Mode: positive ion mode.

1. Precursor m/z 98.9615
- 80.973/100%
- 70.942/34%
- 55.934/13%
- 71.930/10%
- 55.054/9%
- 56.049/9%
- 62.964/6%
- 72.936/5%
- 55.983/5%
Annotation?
Reads as inorganic or metal-containing ion. (p = 0.80).

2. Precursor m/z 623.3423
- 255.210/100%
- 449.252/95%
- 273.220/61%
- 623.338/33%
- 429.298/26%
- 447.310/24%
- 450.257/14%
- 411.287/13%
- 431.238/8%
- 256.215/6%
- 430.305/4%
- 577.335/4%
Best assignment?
Ion C33H51O11+, likely [M+H]+ of C33H50O11; structure open. (p = 0.88).
Peaks:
- 255.210: C19H27+
- 273.220: C19H29O+
- 411.287: C27H39O3+
- 429.298: C27H41O4+ (C6H10O7 lost)
- 447.310: C27H43O5+ (C6H8O6 lost)
- 449.252: C25H37O7+ (C8H14O4 lost)
- 577.335: C32H49O9+ (CH2O2 lost)
- 623.338: C33H51O11+ precursor
Ranked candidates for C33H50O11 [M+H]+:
- 12% CC1C2C(CC3C4CCC5CC(OC6OC(C(=O)O)C(O)C(O)C6O)CCC5(C)C4CCC32C)OC12CCC(C(=O)O)CO2 (in silico)
- 88% not listed

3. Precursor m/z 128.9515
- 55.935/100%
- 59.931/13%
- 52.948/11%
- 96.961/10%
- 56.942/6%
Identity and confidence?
Reads as inorganic or metal-containing ion. (p = 0.80).

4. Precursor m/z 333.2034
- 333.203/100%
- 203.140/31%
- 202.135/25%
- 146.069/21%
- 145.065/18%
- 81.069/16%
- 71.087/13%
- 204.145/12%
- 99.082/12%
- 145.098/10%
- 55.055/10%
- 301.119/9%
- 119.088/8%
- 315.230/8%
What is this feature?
Tentative composition C18H30NaO4+.

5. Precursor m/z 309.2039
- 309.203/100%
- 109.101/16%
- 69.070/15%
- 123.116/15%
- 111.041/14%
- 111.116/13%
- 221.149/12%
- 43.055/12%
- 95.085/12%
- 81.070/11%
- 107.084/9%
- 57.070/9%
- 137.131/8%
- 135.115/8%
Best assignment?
Tentative composition C16H30NaO4+. This scan alone may not settle the call.

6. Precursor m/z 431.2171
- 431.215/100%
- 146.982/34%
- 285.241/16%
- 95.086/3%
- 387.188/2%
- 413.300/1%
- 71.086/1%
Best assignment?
Fragments with one fitting formula: 95.086 C7H11+. Tentative formulas, best first: C19H37NaO7P+ (59% of fragment height). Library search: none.

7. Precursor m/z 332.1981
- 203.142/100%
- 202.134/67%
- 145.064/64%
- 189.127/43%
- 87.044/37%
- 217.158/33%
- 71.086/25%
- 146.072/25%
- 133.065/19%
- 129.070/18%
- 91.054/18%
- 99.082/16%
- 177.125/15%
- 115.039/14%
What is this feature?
Fragments with one fitting formula: 129.070 C10H9+, 115.039 C5H7O3+, 91.054 C7H7+, 87.044 C4H7O2+, 71.086 C5H11+. No confident formula. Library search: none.

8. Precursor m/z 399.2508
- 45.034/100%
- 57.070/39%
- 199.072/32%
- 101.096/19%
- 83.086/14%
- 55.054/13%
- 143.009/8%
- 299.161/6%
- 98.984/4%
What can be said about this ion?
Likely Tri(butoxyethyl)phosphate, CCCCOCCOP(=O)(OCCOCCCC)OCCOCCCC (C18H39O7P, [M+H]+). (p = 0.86).
Peaks:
- 45.034: C2H5O+
- 55.054: C4H7+
- 57.070: C4H9+ from *CCCC
- 83.086: C6H11+
- 98.984: H4O4P+
- 101.096: C6H13O+ from *CCOCCCC
- 143.009: C2H8O5P+
- 199.072: C6H16O5P+
- 299.161: C12H28O6P+ from *OP(=O)(OCCOCCCC)OCCOCCCC
Ranked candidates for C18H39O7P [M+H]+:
- 86% Tri(butoxyethyl)phosphate, CCCCOCCOP(=O)(OCCOCCCC)OCCOCCCC
- 5% tris[2-(2-methylpropoxy)ethyl] phosphate, CC(C)COCCOP(=O)(OCCOCC(C)C)OCCOCC(C)C
- 9% not listed

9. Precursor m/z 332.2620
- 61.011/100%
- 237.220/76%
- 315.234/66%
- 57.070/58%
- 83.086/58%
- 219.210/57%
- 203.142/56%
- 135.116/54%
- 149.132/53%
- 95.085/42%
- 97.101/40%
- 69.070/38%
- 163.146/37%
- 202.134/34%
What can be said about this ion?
Neutral losses: NH3 to 315.234. Fragments with one fitting formula: 97.101 C7H13+, 95.085 C7H11+, 69.070 C5H9+, 57.070 C4H9+. Tentative formulas, best first: C18H38NO2S+ (72% of fragment height). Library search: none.

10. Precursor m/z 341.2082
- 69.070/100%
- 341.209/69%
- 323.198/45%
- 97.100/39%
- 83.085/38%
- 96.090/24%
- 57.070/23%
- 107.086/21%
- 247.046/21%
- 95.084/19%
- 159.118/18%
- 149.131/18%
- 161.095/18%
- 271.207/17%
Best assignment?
Tentative composition C20H30NaO3+. (p = 0.53).
Peaks:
- 57.070: C4H9+
- 69.070: C5H9+
- 83.085: C6H11+
- 95.084: C7H11+
- 97.100: C7H13+
- 107.086: C8H11+
- 149.131: C11H17+ (C9H13NaO3 lost)
- 161.095: C11H13O+ (C9H17NaO2 lost)
- 323.198: C20H28NaO2+ (H2O lost)
- 341.209: C20H30NaO3+ precursor

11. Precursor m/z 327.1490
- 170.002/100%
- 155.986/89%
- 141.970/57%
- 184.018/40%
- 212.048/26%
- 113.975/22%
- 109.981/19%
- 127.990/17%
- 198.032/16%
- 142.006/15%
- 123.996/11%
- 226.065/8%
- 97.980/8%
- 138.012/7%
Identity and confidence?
Probably not a sample metabolite as such: iron adduct ion, FeC15H29NO3+. (p = 0.89).

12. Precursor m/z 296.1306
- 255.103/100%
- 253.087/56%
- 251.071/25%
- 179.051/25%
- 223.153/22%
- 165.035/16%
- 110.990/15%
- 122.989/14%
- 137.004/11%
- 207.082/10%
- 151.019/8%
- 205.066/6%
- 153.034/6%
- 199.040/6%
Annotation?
Probably not a sample metabolite as such: iron adduct ion, FeC14H26NO2+. (p = 0.80).

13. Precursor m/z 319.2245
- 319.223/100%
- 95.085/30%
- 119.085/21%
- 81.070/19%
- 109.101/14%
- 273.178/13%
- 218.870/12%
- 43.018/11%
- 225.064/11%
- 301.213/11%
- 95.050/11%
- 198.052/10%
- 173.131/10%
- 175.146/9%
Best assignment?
Tentative composition C18H32NaO3+. (p = 0.66).
Peaks:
- 43.018: C2H3O+
- 81.070: C6H9+
- 95.050: C6H7O+
- 95.085: C7H11+
- 109.101: C8H13+
- 119.085: C9H11+
- 173.131: C13H17+ (C5H15NaO3 lost)
- 301.213: C18H30NaO2+ (H2O lost)
- 319.223: C18H32NaO3+ precursor

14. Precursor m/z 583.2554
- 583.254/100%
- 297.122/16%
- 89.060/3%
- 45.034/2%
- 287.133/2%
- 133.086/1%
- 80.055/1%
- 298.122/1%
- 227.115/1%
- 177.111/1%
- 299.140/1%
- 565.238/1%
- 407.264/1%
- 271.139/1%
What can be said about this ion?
Tentative composition C33H35N4O6+. (p = 0.80).
Peaks:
- 45.034: C2H5O+
- 271.139: C11H19N4O4+
- 297.122: C17H17N2O3+
- 298.122: C21H16NO+
- 583.254: C33H35N4O6+ precursor

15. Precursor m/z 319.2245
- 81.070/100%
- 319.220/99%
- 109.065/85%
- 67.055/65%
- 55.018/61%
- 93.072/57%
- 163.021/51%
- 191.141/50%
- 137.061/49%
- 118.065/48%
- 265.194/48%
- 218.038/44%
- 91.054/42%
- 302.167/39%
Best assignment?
Fragments with one fitting formula: 118.065 C8H8N+, 109.065 C7H9O+, 91.054 C7H7+, 81.070 C6H9+, 67.055 C5H7+, 55.018 C3H3O+. No confident formula. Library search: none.

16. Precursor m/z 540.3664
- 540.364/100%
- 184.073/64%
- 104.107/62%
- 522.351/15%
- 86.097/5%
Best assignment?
Ion C26H55NO8P+, likely [M+H]+ of C26H54NO8P; structure open. (p = 0.92).
Peaks:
- 86.097: C5H12N+
- 104.107: C5H14NO+
- 184.073: C5H15NO4P+
- 540.364: C26H55NO8P+ precursor

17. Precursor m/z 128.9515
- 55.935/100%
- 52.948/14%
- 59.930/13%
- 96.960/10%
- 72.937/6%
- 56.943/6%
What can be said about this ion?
Reads as inorganic or metal-containing ion. (p = 0.80).

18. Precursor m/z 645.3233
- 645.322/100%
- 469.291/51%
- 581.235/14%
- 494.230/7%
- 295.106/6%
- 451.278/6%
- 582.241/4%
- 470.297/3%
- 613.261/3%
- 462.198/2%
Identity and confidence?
Ion C33H50NaO11+, likely [M+Na]+ of C33H50O11; structure open. Another ion of the same compound would help confirm this. (p = 0.83).
Peaks:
- 469.291: C27H42NaO5+ (C6H8O6 lost)
- 645.322: C33H50NaO11+ precursor

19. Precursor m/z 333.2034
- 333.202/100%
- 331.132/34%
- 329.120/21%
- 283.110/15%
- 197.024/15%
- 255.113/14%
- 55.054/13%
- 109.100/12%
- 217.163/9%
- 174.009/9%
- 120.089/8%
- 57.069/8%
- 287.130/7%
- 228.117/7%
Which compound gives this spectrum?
Fragments with one fitting formula: 109.100 C8H13+, 57.069 C4H9+, 55.054 C4H7+. No confident formula. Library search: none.

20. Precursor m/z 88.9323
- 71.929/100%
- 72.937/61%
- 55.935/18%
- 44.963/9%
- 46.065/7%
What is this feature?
Reads as inorganic or metal-containing ion. (p = 0.80).

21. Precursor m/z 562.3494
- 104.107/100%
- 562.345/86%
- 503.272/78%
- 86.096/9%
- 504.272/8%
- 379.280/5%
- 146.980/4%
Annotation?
A weak lead: LPC 18:0;O, C26H54NO8P, [M+Na]+. (p = 0.88).
Peaks:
- 86.096: C5H12N+
- 104.107: C5H14NO+
- 379.280: C21H40NaO4+ (C5H14NO4P lost)
- 503.272: C23H45NaO8P+ (C3H9N lost)
- 562.345: C26H54NNaO8P+ precursor

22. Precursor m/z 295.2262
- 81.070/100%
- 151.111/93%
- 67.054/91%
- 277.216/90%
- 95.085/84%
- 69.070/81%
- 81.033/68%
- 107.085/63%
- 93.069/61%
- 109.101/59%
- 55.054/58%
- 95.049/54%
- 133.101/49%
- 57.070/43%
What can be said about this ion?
A weak lead: FA 18:3;O, C18H30O3, [M+H]+. (p = 0.55).
Peaks:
- 55.054: C4H7+
- 57.070: C4H9+
- 67.054: C5H7+
- 69.070: C5H9+
- 81.033: C5H5O+
- 81.070: C6H9+
- 93.069: C7H9+
- 95.049: C6H7O+
- 95.085: C7H11+
- 107.085: C8H11+ (C10H20O3 lost)
- 109.101: C8H13+ (C10H18O3 lost)
- 133.101: C10H13+ (C8H18O3 lost)
- 151.111: C10H15O+ (C8H16O2 lost)
- 277.216: C18H29O2+ (H2O lost)

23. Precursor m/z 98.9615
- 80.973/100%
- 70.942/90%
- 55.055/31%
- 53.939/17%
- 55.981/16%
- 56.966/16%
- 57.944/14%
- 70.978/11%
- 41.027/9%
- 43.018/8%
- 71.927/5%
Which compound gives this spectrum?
Reads as inorganic or metal-containing ion. (p = 0.80).

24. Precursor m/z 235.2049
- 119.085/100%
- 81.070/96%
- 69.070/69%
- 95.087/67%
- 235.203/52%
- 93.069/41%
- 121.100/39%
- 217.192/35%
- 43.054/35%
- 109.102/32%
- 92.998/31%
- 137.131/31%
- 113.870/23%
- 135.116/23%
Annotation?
Tentative formulas, best first: C16H27O+ (58% of fragment height). Assuming C16H27O+: assigned ions: 137.131 C10H17+, 135.116 C10H15+, 119.085 C9H11+, 109.102 C8H13+, 93.069 C7H9+, 81.070 C6H9+, 69.070 C5H9+, 43.054 C3H7+. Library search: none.

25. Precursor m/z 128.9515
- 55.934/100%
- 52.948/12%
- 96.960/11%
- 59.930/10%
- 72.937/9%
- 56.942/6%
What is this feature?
Reads as inorganic or metal-containing ion. (p = 0.80).

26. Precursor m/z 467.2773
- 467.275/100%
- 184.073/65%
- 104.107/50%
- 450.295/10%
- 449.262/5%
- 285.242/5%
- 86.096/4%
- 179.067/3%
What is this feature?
Fragments with one fitting formula: 104.107 C5H14NO+, 86.096 C5H12N+. No confident formula. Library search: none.

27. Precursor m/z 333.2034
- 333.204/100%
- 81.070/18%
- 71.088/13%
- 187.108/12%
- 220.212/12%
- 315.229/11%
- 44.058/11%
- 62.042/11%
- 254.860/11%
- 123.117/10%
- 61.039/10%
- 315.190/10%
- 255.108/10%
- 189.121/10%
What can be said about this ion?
Tentative composition C18H30NaO4+.

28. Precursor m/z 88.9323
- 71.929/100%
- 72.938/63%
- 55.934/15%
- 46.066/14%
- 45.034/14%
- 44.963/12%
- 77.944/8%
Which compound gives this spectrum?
Reads as inorganic or metal-containing ion. (p = 0.80).

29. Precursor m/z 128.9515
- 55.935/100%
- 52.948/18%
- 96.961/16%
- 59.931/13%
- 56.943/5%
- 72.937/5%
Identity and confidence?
Reads as inorganic or metal-containing ion. (p = 0.80).

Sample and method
Organism or sample type: Homo sapiens
Mass spectrometer: 6545 Q-TOF LC/MS
Project: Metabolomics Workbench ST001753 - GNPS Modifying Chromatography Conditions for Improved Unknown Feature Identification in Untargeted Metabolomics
